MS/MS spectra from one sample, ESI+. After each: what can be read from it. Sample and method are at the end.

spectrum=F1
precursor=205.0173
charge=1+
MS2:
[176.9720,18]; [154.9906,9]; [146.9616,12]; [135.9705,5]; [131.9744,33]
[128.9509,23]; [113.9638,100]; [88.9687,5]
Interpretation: Likely inorganic or metal-containing ion. RT 788 s.

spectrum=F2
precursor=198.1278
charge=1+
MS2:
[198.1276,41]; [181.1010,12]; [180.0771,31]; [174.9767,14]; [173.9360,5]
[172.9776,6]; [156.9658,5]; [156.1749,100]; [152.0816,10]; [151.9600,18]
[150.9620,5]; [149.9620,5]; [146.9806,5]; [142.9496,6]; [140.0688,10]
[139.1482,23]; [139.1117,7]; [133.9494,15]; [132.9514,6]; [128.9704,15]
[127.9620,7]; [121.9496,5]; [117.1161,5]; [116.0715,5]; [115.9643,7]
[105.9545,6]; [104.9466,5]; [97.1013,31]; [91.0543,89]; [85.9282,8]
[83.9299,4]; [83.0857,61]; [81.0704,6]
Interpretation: Ion formula probably C14H16N+. RT 785 s.

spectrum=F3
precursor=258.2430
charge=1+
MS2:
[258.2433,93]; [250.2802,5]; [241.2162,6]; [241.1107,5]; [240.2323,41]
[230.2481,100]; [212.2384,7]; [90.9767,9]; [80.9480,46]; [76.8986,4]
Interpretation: Likely formula C15H31NO2 ([M+H]+, ion C15H32NO2+). RT 627 s.
Peak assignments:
- 212.2384 = C14H30N+
- 230.2481 = C14H32NO+
- 240.2323 = C15H30NO+
- 241.2162 = C15H29O2+
- 258.2433 = precursor

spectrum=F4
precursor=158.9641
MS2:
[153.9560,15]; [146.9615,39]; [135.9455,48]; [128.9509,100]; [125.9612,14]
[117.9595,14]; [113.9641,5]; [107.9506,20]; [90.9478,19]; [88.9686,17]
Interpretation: Likely inorganic or metal-containing ion. RT 787 s.

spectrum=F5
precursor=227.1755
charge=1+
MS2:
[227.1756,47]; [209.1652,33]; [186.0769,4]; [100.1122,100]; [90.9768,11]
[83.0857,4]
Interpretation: Tentatively 1,8-diazacyclotetradecane-2,7-dione, O=C1CCCCC(=O)NCCCCCCN1 (C12H22N2O2, [M+H]+). RT 694 s.
Candidates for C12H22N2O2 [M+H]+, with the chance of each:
- 65% 1,8-diazacyclotetradecane-2,7-dione, O=C1CCCCC(=O)NCCCCCCN1
- 35% not listed
Peak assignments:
- 83.0857 = C6H11+
- 100.1122 = C6H14N+
- 209.1652 = C12H21N2O+
- 227.1756 = precursor

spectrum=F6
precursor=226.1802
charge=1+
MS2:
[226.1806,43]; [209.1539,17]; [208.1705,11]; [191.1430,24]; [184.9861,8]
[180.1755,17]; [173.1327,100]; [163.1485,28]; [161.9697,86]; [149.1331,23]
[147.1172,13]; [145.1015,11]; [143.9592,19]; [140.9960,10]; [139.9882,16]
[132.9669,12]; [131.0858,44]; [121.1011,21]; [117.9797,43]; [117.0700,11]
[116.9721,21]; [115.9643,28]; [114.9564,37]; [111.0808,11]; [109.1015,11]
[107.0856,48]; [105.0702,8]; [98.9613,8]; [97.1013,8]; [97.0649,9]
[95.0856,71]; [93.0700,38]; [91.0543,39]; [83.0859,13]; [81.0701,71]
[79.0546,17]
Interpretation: Likely formula C13H23NO2 ([M+H]+, ion C13H24NO2+). RT 684 s.
Peak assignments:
- 79.0546 = C6H7+
- 81.0701 = C6H9+
- 83.0859 = C6H11+
- 91.0543 = C7H7+
- 93.0700 = C7H9+
- 95.0856 = C7H11+
- 97.0649 = C6H9O+
- 97.1013 = C7H13+
- 105.0702 = C8H9+
- 107.0856 = C8H11+
- 109.1015 = C8H13+
- 111.0808 = C7H11O+
- 117.0700 = C9H9+
- 121.1011 = C9H13+
- 131.0858 = C10H11+
- 145.1015 = C11H13+
- 147.1172 = C11H15+
- 149.1331 = C11H17+
- 163.1485 = C12H19+
- 173.1327 = C13H17+
- 180.1755 = C12H22N+
- 191.1430 = C13H19O+
- 208.1705 = C13H22NO+
- 209.1539 = C13H21O2+
- 226.1806 = precursor

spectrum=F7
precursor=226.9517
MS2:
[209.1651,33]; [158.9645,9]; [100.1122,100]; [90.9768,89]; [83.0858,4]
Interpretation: Likely salt cluster ion: C3H3O6Na4+. A better scan would help confirm this. RT 628 s.

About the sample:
Acquired on: Q Exactive
Sample metadata: run type: blank
Study: Moorea2021 Diel PearlJam Recharge
Tags: Coral reefs, DOM
